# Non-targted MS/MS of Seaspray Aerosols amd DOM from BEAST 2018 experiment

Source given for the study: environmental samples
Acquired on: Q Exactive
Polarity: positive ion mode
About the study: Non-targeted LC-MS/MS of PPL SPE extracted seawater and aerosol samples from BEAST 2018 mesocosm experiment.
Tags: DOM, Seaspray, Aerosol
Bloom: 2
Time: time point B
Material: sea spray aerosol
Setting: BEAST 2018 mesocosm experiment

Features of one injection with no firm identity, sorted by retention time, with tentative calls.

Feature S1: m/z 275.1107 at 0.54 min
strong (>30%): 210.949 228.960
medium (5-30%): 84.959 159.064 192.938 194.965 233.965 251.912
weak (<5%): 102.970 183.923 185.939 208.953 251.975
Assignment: Tentative composition C12H19O7+. This scan alone may not settle the call. Some main peaks are unassigned, so the spectrum may be mixed.

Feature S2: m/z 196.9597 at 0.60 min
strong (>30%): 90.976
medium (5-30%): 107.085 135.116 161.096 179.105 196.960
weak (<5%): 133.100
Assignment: No formula scored well. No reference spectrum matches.

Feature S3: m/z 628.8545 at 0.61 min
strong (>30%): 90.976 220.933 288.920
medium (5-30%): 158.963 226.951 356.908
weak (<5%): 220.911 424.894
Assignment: Likely inorganic or metal-containing ion.

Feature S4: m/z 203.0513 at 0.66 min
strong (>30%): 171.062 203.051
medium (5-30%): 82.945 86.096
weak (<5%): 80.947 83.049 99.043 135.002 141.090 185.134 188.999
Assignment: No formula scored well. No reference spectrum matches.

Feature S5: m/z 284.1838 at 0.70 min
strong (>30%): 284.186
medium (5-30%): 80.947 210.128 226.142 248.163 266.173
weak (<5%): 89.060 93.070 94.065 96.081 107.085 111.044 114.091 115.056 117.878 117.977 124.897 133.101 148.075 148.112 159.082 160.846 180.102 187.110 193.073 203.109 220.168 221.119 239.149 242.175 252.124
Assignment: Losses from the precursor: H2O to 266.173, 2 H2O to 248.163. Ranked ion formulas (unconfirmed): C15H26NO4+ (score 0.93, explains 44%). The first would be C15H25NO4 as [M+H]+. If C15H26NO4+: fragment formulas: 266.173 C15H24NO3+, 248.163 C15H22NO2+, 226.142 C12H20NO3+, 220.168 C14H22NO+, 187.110 C13H15O+, 148.075 C9H10NO+, 133.101 C10H13+, 114.091 C6H12NO+, 111.044 C6H7O2+, 107.085 C8H11+, 96.081 C6H10N+, 93.070 C7H9+. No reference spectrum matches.

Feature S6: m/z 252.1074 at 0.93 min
strong (>30%): 136.061 [C5H6N5+]
medium (5-30%): 117.054 [C5H9O3+] 124.075 [C7H10NO+] 175.074
weak (<5%): 111.043 133.064 148.976 149.059 149.940 187.916 205.926 210.950
Assignment: Tentatively Deoxyadenosine, Nc1ncnc2c1ncn2C1CC(O)C(CO)O1 (C10H13N5O3, [M+H]+).
Candidates for C10H13N5O3 [M+H]+, with the chance of each: Deoxyadenosine, Nc1ncnc2c1ncn2C1CC(O)C(CO)O1, p=0.54; 5'-deoxyadenosine, CC1OC(n2cnc3c(N)ncnc32)C(O)C1O, p=0.05; none of these, p=0.41

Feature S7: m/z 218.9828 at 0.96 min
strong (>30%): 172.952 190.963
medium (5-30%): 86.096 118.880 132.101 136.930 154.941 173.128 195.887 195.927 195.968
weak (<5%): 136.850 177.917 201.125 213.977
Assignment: Likely inorganic or metal-containing ion.

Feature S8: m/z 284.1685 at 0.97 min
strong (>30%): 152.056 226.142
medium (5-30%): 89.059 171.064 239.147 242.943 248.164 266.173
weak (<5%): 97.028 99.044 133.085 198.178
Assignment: Tentative composition C11H26NO7+. The call may need more than this one scan.

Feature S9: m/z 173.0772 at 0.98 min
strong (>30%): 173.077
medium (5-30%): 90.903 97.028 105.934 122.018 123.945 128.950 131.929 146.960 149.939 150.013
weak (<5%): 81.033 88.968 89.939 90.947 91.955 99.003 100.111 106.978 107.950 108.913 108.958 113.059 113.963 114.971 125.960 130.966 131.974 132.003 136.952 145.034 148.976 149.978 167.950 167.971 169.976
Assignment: Tentative composition C6H14NaO4+. This ion alone may not settle the call. Some main peaks are unassigned, so the spectrum may be mixed.

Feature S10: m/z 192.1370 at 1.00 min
strong (>30%): 133.064 [C9H9O+ (loss of C3H9N)] 192.137 [precursor]
medium (5-30%): 105.069 [C8H9+ (loss of C4H9NO)] 123.964 128.018 168.939
weak (<5%): 86.096 109.902 110.071 113.963 119.048 127.913 145.923 146.029 146.979 150.928 156.076 160.133
Assignment: Tentative composition C12H18NO+. The call may need more than this one scan.

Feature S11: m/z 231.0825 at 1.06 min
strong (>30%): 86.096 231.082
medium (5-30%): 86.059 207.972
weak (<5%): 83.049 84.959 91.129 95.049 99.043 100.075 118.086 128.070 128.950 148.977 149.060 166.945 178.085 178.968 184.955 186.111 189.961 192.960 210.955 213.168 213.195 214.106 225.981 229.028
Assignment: Low-mass fragments fit 128.070 C6H10NO2+. No formula scored well. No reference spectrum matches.

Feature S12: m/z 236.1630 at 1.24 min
strong (>30%): 86.096 [C5H12N+] 236.163 [precursor]
medium (5-30%): 100.111 [C6H14N+] 101.119 135.043 [C8H7O2+] 150.956 177.053 194.944
weak (<5%): 84.959 85.096 87.079 99.043 107.048 113.963 132.903 134.924 168.966 184.918 184.955 212.915 212.948 217.954 218.117 230.955
Assignment: Tentatively (4-carboxyphenyl)methyl-triethylazanium, CC[N+](CC)(CC)Cc1ccc(C(=O)O)cc1 (C14H22NO2, [M]+). This scan alone may not settle the call.
Candidates for C14H22NO2 [M]+, with the chance of each: (4-carboxyphenyl)methyl-triethylazanium, CC[N+](CC)(CC)Cc1ccc(C(=O)O)cc1, p=0.51; none of these, p=0.49

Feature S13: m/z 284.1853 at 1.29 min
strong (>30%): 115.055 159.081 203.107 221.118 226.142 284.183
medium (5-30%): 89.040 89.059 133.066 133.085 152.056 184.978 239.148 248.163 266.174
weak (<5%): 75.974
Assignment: Losses from the precursor: H2O to 266.174. Low-mass fragments fit 133.085 C6H13O3+, 89.059 C4H9O2+. No formula scored well. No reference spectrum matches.

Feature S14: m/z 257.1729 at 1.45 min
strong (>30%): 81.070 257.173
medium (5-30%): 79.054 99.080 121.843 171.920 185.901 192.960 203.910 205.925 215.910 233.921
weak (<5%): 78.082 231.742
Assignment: Low-mass fragments fit 99.080 C6H11O+, 81.070 C6H9+, 79.054 C6H7+. No formula scored well. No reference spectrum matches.

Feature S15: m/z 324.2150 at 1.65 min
strong (>30%): 149.022 [C8H5O3+]
medium (5-30%): 86.096 [C5H12N+] 122.866 181.992 205.084 207.111 220.043 221.127 241.902 280.135 324.216 [precursor]
Assignment: Tentative composition C18H30NO4+.
